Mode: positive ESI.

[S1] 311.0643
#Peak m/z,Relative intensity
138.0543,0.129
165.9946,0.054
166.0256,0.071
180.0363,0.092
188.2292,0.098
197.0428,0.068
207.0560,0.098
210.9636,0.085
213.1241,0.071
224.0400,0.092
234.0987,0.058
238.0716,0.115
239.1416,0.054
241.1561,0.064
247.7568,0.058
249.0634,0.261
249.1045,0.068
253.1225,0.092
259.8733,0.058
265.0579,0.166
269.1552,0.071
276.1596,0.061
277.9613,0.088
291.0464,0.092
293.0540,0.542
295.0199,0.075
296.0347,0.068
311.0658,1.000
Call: Neutral losses: H2O to 293.0540, CH2O2 to 265.0579. Tentative formulas, best first: C14H10F3N2O3+ 0.33; C9H16N2O8P+ 0.31; C14H12N2NaO5+ 0.12. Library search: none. Observed at 1.8 min.

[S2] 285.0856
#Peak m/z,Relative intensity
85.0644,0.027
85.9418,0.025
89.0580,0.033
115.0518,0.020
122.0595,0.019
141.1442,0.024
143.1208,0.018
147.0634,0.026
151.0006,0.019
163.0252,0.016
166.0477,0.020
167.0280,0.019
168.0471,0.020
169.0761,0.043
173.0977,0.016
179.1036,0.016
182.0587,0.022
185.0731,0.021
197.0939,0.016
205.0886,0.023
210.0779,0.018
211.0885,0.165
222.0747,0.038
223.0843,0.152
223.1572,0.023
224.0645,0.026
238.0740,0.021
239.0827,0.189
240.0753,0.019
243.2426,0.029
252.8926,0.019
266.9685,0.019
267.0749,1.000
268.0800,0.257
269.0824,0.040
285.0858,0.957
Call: Neutral losses: H2O to 267.0749. Tentative formulas, best first: C15H13N2O4+ 0.68. If right, neutral C15H12N2O4, [M+H]+. If C15H13N2O4+: assigned ions: 267.0749 C15H11N2O3+, 169.0761 C11H9N2+. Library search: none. Observed at 2.4 min.

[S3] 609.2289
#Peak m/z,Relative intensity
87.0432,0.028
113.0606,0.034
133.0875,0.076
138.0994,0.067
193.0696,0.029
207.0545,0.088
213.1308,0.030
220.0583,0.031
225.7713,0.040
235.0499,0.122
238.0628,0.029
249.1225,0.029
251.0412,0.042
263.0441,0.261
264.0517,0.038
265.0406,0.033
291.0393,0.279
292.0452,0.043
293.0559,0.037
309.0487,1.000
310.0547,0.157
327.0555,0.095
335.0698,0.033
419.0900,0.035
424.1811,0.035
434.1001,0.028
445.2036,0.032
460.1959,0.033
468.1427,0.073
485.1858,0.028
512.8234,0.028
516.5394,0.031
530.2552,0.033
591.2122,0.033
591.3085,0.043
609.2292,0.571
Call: Tentative formulas, best first: C28H37N2O13+ 0.09. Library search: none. Observed at 2.9 min.

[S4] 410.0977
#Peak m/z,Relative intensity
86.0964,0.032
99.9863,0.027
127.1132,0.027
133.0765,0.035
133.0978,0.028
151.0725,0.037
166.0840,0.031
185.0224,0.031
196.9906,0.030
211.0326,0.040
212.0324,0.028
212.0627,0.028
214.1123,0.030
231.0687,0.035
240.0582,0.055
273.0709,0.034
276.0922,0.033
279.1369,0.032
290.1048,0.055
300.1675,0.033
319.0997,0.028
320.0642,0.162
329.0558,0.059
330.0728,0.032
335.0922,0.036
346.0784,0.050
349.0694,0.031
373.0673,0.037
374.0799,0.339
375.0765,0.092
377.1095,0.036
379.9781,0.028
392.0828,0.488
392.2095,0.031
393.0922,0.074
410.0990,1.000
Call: Composition C20H16N3O7+; not identified further. A better scan would help confirm this. Observed at 3.0 min.

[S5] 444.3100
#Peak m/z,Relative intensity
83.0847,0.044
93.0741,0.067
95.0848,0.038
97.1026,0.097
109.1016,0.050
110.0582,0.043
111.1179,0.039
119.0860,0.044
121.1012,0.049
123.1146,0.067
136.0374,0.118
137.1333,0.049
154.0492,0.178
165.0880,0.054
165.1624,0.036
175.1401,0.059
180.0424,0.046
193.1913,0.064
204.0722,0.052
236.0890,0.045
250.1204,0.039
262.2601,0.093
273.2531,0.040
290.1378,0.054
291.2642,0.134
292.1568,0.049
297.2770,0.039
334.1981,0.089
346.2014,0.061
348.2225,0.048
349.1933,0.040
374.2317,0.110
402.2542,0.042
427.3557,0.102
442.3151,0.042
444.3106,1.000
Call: Best ion formula, uncertain: C27H42NO4+. Observed at 7.6 min.

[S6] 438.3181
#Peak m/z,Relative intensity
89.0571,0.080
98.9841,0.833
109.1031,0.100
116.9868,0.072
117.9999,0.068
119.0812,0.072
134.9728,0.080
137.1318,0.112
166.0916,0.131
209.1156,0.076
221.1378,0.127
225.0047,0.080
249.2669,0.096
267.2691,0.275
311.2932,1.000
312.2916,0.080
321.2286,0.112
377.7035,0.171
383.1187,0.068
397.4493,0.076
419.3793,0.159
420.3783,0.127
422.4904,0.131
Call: Low-mass fragments fit 137.1318 C10H17+, 119.0812 C4H11N2O2+. No confident formula. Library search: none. Observed at 7.9 min.

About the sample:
Species: Homo sapiens
Instrument: maXis impact HD
Preparation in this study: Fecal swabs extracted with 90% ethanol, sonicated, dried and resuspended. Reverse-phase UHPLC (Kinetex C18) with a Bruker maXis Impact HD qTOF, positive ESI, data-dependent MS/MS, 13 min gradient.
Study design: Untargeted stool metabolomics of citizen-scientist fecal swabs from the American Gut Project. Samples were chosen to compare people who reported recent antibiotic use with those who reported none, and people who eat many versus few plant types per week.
Material: stool (fecal swab)
Method: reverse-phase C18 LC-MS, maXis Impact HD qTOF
Extract: 90% ethanol-water
Data set: American Gut Phase 1 - Metabolomics
